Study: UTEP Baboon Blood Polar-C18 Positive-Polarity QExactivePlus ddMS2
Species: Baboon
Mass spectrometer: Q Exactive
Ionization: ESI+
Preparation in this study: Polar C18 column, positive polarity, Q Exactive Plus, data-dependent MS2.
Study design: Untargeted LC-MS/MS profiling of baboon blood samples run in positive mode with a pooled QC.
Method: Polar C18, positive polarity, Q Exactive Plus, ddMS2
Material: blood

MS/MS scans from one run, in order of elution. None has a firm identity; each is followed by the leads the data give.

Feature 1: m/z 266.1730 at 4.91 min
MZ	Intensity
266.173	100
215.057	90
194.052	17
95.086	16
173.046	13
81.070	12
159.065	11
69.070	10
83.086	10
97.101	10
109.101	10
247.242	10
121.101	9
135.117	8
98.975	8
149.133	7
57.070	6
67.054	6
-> The ion is C13H25NNaO3+. This ion alone may not settle the call.

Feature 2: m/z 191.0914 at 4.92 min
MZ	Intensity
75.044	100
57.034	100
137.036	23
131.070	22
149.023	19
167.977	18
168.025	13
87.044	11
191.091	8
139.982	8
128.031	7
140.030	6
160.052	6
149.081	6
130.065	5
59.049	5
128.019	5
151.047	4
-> Likely formula C8H14O5 ([M+H]+, ion C8H15O5+).
Fragment ions: m/z 191.091 precursor; m/z 149.081 C6H13O4+; m/z 131.070 C6H11O3+; m/z 87.044 C4H7O2+; m/z 75.044 C3H7O2+; m/z 59.049 C3H7O+; m/z 57.034 C3H5O+

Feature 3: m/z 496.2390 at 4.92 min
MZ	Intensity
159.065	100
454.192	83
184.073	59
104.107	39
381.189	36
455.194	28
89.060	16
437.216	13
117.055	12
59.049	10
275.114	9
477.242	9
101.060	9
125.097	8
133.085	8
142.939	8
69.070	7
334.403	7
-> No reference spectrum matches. Formula: undetermined. Precursor loses C3H6 to 454.192. Low-mass fragments fit 125.097 C8H13O+, 117.055 C5H9O3+, 104.107 C5H14NO+, 101.060 C5H9O2+, 89.060 C4H9O2+, 69.070 C5H9+, 59.049 C3H7O+. Possible markers: 104.107 (choline), 89.060 (polyethylene glycol unit).

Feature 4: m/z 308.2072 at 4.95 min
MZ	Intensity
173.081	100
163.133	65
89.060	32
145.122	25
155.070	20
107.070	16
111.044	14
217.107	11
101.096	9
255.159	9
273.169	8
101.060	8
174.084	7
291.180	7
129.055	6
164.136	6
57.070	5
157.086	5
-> The ion is C14H30NO6+.
Fragment ions: m/z 291.180 C14H27O6+; m/z 273.169 C14H25O5+; m/z 255.159 C14H23O4+; m/z 163.133 C8H19O3+; m/z 157.086 C8H13O3+; m/z 155.070 C8H11O3+; m/z 145.122 C8H17O2+; m/z 129.055 C6H9O3+; m/z 111.044 C6H7O2+; m/z 107.070 C4H11O3+; m/z 101.096 C6H13O+; m/z 101.060 C5H9O2+; m/z 89.060 C4H9O2+; m/z 57.070 C4H9+

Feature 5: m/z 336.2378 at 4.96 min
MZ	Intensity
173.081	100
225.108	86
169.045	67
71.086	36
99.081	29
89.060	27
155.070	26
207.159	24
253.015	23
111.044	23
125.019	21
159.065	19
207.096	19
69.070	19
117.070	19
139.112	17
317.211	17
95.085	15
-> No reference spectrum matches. Formula: undetermined. Low-mass fragments fit 117.070 C9H9+, 111.044 C6H7O2+, 99.081 C6H11O+, 95.085 C7H11+, 89.060 C4H9O2+, 71.086 C5H11+, 69.070 C5H9+. Possible markers: 89.060 (polyethylene glycol unit).

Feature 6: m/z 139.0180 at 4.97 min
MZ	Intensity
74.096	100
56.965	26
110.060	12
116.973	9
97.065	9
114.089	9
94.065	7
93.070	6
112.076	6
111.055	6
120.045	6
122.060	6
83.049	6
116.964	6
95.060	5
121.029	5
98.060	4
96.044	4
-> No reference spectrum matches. Formula: undetermined.

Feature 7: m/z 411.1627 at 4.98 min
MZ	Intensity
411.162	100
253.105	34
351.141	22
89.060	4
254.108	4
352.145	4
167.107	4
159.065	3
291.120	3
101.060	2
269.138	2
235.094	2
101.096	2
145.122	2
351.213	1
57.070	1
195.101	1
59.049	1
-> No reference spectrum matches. Tentative formulas, best first: C18H28NaO9+ 0.24. Precursor loses C2H4O2 to 351.141. Low-mass fragments fit 159.065 C7H11O4+, 101.060 C5H9O2+, 89.060 C4H9O2+.

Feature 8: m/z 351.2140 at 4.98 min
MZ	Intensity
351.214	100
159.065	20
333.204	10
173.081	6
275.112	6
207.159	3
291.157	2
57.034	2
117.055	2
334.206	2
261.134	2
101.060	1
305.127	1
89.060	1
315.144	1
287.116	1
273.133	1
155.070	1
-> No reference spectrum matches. Tentative formulas, best first: C18H32NaO5+ 0.39. Precursor loses H2O to 333.204. Low-mass fragments fit 159.065 C7H11O4+, 155.070 C8H11O3+, 117.055 C5H9O3+, 101.060 C5H9O2+, 89.060 C4H9O2+, 57.034 C3H5O+.

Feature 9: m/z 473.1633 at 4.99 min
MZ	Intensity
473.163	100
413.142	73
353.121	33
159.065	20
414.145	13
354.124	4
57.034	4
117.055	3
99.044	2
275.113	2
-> [M+Na]+ of C19H30O12; a weak lead is CC(=O)OCC(COC(C)=O)OCC(COC(COC(C)=O)COC(C)=O)OC(C)=O or something close to it. Class: Carboxylic acids and derivatives.
Chance of each structure for C19H30O12 [M+Na]+: CC(=O)OCC(COC(C)=O)OCC(COC(COC(C)=O)COC(C)=O)OC(C)=O: 23%; CC(=O)OCC(COCC(COC(C)=O)OC(COC(C)=O)COC(C)=O)OC(C)=O: 12%; CC(=O)OCC(COCC(COCC(COC(C)=O)OC(C)=O)OC(C)=O)OC(C)=O (in silico): 3%; CC(=O)OCC(COCC(COC(C)=O)OC(C)=O)OCC(COC(C)=O)OC(C)=O (in silico): 3%; other: 59%
Fragment ions: m/z 473.163 precursor; m/z 413.142 C17H26NaO10+; m/z 353.121 C15H22NaO8+; m/z 159.065 C7H11O4+; m/z 117.055 C5H9O3+; m/z 57.034 C3H5O+

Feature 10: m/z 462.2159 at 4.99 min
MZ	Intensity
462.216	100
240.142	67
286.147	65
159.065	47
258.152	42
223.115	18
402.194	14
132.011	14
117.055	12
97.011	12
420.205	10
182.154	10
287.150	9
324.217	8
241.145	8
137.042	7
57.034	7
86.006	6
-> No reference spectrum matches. Formula: undetermined. Precursor loses C2H2O to 420.205, C2H4O2 to 402.194. Low-mass fragments fit 117.055 C5H9O3+, 57.034 C3H5O+.

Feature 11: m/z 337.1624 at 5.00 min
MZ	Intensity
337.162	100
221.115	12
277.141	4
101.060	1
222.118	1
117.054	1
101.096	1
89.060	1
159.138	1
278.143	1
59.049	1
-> Best ion formula, uncertain: C16H26NaO6+.
Fragment ions: m/z 337.162 precursor; m/z 277.141 C14H22NaO4+; m/z 221.115 C11H18NaO3+; m/z 159.138 C9H19O2+; m/z 117.054 C5H9O3+; m/z 101.096 C6H13O+; m/z 101.060 C5H9O2+; m/z 89.060 C4H9O2+; m/z 59.049 C3H7O+

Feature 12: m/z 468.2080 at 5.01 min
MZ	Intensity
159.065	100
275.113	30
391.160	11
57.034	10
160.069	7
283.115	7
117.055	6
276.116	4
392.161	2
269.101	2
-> Likely formula C19H30O12 ([M+NH4]+, ion C19H34NO12+). Class: Carboxylic acids and derivatives. This ion alone may not settle the call.
Fragment ions: m/z 391.160 C17H27O10+; m/z 275.113 C12H19O7+; m/z 159.065 C7H11O4+; m/z 117.055 C5H9O3+; m/z 57.034 C3H5O+

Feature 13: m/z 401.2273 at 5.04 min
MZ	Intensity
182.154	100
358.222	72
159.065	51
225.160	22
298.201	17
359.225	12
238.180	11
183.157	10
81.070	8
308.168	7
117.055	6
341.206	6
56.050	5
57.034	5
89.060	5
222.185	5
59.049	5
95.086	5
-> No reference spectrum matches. Tentative formulas, best first: C19H33N2O7+ 0.12. Precursor loses HNCO to 358.222. Low-mass fragments fit 159.065 C7H11O4+, 117.055 C5H9O3+, 89.060 C4H9O2+, 81.070 C6H9+, 57.034 C3H5O+, 56.050 C3H6N+.

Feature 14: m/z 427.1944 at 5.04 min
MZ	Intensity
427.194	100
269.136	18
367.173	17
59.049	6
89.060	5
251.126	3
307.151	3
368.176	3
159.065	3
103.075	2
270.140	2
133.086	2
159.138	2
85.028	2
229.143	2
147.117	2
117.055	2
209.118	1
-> Best ion formula, uncertain: C19H32NaO9+.
Fragment ions: m/z 427.194 precursor; m/z 367.173 C17H28NaO7+; m/z 307.151 C15H24NaO5+; m/z 269.136 C12H22NaO5+; m/z 251.126 C12H20NaO4+; m/z 229.143 C12H21O4+; m/z 209.118 C12H17O3+; m/z 159.138 C9H19O2+; m/z 159.065 C7H11O4+; m/z 147.117 C11H15+; m/z 133.086 C6H13O3+; m/z 117.055 C5H9O3+; m/z 103.075 C5H11O2+; m/z 89.060 C4H9O2+; m/z 85.028 C4H5O2+; m/z 59.049 C3H7O+

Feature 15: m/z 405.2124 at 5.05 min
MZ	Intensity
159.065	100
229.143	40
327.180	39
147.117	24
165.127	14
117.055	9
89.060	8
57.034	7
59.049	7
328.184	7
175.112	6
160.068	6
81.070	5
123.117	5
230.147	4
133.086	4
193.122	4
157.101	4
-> Best ion formula, uncertain: C19H33O9+.
Fragment ions: m/z 327.180 C17H27O6+; m/z 229.143 C12H21O4+; m/z 193.122 C12H17O2+; m/z 175.112 C12H15O+; m/z 165.127 C11H17O+; m/z 159.065 C7H11O4+; m/z 147.117 C11H15+; m/z 133.086 C6H13O3+; m/z 123.117 C9H15+; m/z 117.055 C5H9O3+; m/z 89.060 C4H9O2+; m/z 81.070 C6H9+; m/z 59.049 C3H7O+; m/z 57.034 C3H5O+

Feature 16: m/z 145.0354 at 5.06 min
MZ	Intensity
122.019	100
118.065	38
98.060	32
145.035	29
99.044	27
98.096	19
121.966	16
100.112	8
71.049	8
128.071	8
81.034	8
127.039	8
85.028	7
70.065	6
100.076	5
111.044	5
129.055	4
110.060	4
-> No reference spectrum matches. Formula: undetermined. Low-mass fragments fit 99.044 C5H7O2+, 85.028 C4H5O2+, 81.034 C5H5O+, 71.049 C4H7O+.

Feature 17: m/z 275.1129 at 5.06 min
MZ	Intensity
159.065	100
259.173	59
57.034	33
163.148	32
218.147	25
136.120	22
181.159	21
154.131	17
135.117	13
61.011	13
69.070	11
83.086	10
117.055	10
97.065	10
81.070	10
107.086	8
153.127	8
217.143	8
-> Best ion formula, uncertain: C12H19O7+. A better scan would help confirm this.

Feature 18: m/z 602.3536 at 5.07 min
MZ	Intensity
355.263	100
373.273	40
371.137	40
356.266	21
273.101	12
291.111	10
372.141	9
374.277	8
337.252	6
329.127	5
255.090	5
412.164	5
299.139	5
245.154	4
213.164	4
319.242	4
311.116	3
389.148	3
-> Likely formula C30H48O11 ([M+NH4]+, ion C30H52NO11+). Much of the strong signal is not assigned to this ion.

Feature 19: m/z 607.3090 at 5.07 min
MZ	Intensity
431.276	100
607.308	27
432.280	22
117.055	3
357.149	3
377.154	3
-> [M+Na]+ of C30H48O11; probably Cholic acid glucuronide, CC(CCC(=O)O)C1CCC2C3C(O)CC4CC(OC5OC(C(=O)O)C(O)C(O)C5O)CCC4(C)C3CC(O)C12C or a near isomer. Class: Steroids and steroid derivatives.
Chance of each structure for C30H48O11 [M+Na]+: choloyl-24-O-(beta-glucuronate), CC(CCC(=O)OC1OC(C(=O)O)C(O)C(O)C1O)C1CCC2C3C(O)CC4CC(O)CCC4(C)C3CC(O)C12C: 7%; Cholic acid glucuronide, CC(CCC(=O)O)C1CCC2C3C(O)CC4CC(OC5OC(C(=O)O)C(O)C(O)C5O)CCC4(C)C3CC(O)C12C: 4%; other: 89%
Fragment ions: m/z 607.308 precursor; m/z 431.276 C24H40NaO5+

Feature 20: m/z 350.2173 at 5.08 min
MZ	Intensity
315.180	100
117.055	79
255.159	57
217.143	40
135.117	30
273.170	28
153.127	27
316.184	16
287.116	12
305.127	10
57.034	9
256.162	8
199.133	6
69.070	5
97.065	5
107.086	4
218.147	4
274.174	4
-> Best ion formula, uncertain: C16H32NO7+.
Fragment ions: m/z 315.180 C16H27O6+; m/z 273.170 C14H25O5+; m/z 255.159 C14H23O4+; m/z 217.143 C11H21O4+; m/z 199.133 C11H19O3+; m/z 153.127 C10H17O+; m/z 135.117 C10H15+; m/z 117.055 C5H9O3+; m/z 107.086 C8H11+; m/z 97.065 C6H9O+; m/z 69.070 C5H9+; m/z 57.034 C3H5O+

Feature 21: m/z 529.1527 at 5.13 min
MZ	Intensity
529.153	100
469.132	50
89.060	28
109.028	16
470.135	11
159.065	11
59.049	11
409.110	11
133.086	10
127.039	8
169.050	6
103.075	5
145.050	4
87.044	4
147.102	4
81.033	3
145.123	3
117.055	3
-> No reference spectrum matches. Tentative formulas, best first: C21H30NaO14+ 0.53. Top candidate: [M+Na]+ of C21H30O14. Assuming C21H30NaO14+: fragment formulas: 469.132 C19H26NaO12+, 409.110 C17H22NaO10+, 169.050 C8H9O4+, 159.065 C7H11O4+, 147.102 C7H15O3+, 145.123 C8H17O2+, 145.050 C6H9O4+, 133.086 C6H13O3+, 127.039 C6H7O3+, 117.055 C5H9O3+, 109.028 C6H5O2+, 103.075 C5H11O2+, 89.060 C4H9O2+, 87.044 C4H7O2+, 81.033 C5H5O+, 59.049 C3H7O+. Precursor loses C2H4O2 to 469.132.

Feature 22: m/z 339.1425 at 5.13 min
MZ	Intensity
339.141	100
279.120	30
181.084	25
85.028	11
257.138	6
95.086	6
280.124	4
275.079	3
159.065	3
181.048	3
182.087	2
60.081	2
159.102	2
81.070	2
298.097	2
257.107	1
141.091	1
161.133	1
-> Best ion formula, uncertain: C15H24NaO7+.
Fragment ions: m/z 339.141 precursor; m/z 279.120 C13H20NaO5+; m/z 257.138 C13H21O5+; m/z 181.084 C8H14NaO3+; m/z 159.102 C8H15O3+; m/z 159.065 C7H11O4+; m/z 95.086 C7H11+; m/z 85.028 C4H5O2+; m/z 81.070 C6H9+

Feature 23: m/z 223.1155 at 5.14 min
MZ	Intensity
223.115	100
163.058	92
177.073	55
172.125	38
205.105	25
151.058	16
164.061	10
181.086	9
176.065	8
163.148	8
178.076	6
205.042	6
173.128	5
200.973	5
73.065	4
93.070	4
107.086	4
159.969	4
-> Best ion formula, uncertain: C13H19OS+.
Fragment ions: m/z 223.115 precursor; m/z 205.105 C13H17S+; m/z 177.073 C11H13S+; m/z 172.125 C13H16+•; m/z 163.148 C12H19+; m/z 163.058 C10H11S+; m/z 151.058 C9H11S+; m/z 107.086 C8H11+; m/z 93.070 C7H9+; m/z 73.065 C4H9O+

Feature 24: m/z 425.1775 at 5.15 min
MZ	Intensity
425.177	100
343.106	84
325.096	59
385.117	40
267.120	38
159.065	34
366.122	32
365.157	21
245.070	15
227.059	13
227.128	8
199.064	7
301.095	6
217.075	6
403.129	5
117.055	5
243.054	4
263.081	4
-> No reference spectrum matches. Formula: undetermined. Precursor loses C2H4O2 to 365.157. Low-mass fragments fit 159.065 C7H11O4+, 117.055 C5H9O3+.

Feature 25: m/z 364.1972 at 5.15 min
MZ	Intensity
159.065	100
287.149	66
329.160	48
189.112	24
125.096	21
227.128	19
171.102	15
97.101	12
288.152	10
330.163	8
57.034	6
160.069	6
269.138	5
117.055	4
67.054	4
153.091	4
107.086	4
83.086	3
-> Best ion formula, uncertain: C16H30NO8+.
Fragment ions: m/z 329.160 C16H25O7+; m/z 287.149 C14H23O6+; m/z 269.138 C14H21O5+; m/z 227.128 C12H19O4+; m/z 189.112 C9H17O4+; m/z 171.102 C9H15O3+; m/z 159.065 C7H11O4+; m/z 153.091 C9H13O2+; m/z 125.096 C8H13O+; m/z 117.055 C5H9O3+; m/z 97.101 C7H13+; m/z 67.054 C5H7+; m/z 57.034 C3H5O+
